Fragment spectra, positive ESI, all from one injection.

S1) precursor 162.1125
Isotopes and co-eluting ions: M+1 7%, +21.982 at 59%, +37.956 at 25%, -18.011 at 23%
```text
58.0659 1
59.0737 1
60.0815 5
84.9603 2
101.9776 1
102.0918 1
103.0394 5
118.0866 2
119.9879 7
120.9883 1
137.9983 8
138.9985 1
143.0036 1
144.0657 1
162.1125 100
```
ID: The ion is C7H16NO3+. It comes off at 0.7 min. CE 20.

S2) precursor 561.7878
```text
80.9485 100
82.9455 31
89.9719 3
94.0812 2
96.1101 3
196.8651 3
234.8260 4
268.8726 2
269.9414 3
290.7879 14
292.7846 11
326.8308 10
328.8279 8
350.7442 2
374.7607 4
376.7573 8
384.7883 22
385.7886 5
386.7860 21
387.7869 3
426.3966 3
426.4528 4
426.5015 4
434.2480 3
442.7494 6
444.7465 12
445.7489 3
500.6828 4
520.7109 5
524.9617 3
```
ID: Likely inorganic or metal-containing ion. Estimated probability 0.65. It comes off at 0.6 min. CE 20.

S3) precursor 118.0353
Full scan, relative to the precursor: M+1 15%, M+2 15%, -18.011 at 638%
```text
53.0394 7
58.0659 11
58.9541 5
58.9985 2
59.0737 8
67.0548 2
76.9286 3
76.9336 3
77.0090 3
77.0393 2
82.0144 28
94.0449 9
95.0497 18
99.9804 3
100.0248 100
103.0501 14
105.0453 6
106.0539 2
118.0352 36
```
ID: Losses from the precursor: H2O to 100.0248, 2 H2O to 82.0144. No formula scored well. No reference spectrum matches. It comes off at 0.6 min. CE 20.

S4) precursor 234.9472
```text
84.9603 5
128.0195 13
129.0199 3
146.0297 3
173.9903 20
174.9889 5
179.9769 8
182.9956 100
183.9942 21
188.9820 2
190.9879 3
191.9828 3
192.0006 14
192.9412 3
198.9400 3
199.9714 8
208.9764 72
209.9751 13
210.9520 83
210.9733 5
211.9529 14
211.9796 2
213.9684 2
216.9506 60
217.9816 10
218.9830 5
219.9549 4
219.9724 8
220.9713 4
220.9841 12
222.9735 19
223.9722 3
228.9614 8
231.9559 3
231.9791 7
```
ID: Likely inorganic or metal-containing ion. Estimated probability 0.80. It comes off at 0.6 min. CE 20.

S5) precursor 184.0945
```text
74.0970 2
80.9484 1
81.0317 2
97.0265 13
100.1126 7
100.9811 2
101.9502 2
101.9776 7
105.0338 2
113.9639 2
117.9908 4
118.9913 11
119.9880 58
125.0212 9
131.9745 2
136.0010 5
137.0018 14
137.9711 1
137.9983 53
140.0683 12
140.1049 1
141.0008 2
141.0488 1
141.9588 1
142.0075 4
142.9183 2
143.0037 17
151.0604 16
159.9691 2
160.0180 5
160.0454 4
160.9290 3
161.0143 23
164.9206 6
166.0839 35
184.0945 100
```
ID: The ion is C7H15NNaO3+. This ion alone may not settle the call. The spectrum may be mixed. It comes off at 0.7 min. CE 20.

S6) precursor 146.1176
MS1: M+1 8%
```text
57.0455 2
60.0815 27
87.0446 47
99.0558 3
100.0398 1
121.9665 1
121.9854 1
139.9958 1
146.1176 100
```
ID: Tentatively Acetylcholine, CC(=O)OCC[N+](C)(C)C (C7H16NO2, [M]+). Likely class: Organonitrogen compounds. Estimated probability 0.69. It comes off at 0.7 min. CE 20.
Peak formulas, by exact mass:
- 146.1176: precursor
- 87.0446: C4H7O2+ (loss of C3H9N)
- 60.0815: C3H10N+ (loss of C4H6O2)
Ranked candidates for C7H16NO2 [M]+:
- Acetylcholine, CC(=O)OCC[N+](C)(C)C 0.69
- Deoxycarnitine, C[N+](C)(C)CCCC(=O)O 0.05
- none of these 0.26

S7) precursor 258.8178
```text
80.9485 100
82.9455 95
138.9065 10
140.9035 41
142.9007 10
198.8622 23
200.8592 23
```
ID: Likely inorganic or metal-containing ion. Estimated probability 0.80. It comes off at 0.7 min. CE 20.

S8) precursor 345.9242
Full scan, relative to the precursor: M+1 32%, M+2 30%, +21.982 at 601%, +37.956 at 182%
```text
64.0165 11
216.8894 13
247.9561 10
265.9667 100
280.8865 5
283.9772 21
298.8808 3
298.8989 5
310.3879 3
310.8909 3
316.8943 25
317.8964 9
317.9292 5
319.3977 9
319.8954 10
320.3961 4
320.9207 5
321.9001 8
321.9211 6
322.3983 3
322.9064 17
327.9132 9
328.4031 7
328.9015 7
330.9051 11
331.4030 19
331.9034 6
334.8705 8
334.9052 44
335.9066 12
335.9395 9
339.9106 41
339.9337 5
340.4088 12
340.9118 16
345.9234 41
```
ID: Likely inorganic or metal-containing ion. Estimated probability 0.65. It comes off at 0.6 min. CE 20.

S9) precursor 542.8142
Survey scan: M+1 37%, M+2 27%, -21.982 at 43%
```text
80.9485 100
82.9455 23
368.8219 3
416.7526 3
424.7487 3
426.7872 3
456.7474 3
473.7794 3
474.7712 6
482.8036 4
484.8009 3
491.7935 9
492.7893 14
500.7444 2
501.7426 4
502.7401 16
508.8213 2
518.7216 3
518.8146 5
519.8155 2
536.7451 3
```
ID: Likely inorganic or metal-containing ion. Estimated probability 0.65. It comes off at 0.6 min. CE 20.

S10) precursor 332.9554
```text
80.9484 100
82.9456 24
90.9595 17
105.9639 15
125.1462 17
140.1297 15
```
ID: Likely inorganic or metal-containing ion. Estimated probability 0.65. The spectrum may be mixed. It comes off at 0.7 min. CE 20.

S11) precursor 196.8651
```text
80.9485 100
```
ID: Likely salt cluster ion: Cl3Na4+. Estimated probability 0.97. It comes off at 0.7 min. CE 20.

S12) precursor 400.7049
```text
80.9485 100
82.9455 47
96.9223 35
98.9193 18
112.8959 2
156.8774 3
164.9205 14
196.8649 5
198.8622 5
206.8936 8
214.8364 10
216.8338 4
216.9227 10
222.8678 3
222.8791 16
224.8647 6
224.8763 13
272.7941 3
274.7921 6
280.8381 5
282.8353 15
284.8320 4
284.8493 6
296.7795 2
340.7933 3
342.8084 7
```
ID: Likely inorganic or metal-containing ion. Estimated probability 0.65. The spectrum may be mixed. It comes off at 0.7 min. CE 20.

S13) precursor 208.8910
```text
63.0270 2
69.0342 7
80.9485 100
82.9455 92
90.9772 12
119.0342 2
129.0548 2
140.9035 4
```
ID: Likely inorganic or metal-containing ion. Estimated probability 0.80. It comes off at 0.7 min. CE 20.

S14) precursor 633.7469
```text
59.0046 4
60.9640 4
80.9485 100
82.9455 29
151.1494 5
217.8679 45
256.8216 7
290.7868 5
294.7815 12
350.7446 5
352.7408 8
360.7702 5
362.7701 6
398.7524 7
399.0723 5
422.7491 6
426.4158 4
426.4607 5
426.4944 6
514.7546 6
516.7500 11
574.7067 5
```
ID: Likely inorganic or metal-containing ion. Estimated probability 0.65. It comes off at 0.7 min. CE 20.

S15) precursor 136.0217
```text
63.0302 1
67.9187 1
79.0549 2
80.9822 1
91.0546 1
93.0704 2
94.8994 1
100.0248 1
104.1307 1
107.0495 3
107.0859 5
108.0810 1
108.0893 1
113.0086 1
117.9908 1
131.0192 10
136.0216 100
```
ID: No formula scored well. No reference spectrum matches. The spectrum may be mixed. It comes off at 0.6 min. CE 20.

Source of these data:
Instrument: Thermo Q Exactive HF hybrid Orbitrap
Run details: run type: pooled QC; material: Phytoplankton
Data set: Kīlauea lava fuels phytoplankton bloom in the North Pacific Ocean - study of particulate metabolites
